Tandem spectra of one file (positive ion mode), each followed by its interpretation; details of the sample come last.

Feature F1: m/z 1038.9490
1038.9430	100	C67H124NO6+ precursor
1021.9162	3	C67H121O6+ loss of NH3
1019.8958	4
985.7536	2
739.6588	1	C49H87O4+
737.6527	2
717.6768	12	C47H89O4+
691.6593	12	C45H87O4+
653.5531	1	C43H73O4+
625.5157	3	C41H69O4+
Call: Best ion formula, uncertain: C67H124NO6+. Observed at 11.6 min.

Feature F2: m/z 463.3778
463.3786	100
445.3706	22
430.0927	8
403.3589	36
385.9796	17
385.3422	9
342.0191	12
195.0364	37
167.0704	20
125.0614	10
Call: Ion formula C29H51O4+; adduct and structure open. A better scan would help confirm this. Observed at 11.8 min.

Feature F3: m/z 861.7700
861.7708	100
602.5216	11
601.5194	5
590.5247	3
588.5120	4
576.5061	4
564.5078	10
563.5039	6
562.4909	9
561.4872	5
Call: Best ion formula, uncertain: C54H102NO6+. The selected precursor is its M+1 isotope peak. Observed at 12.3 min.

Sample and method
Source given for the study: Homo sapiens/Rattus norvegicus
Sample: method: QTOF positive mode
Title: Metabolomics Workbench ST000661 - GNPS - CHOICE clinical weight loss study
Repository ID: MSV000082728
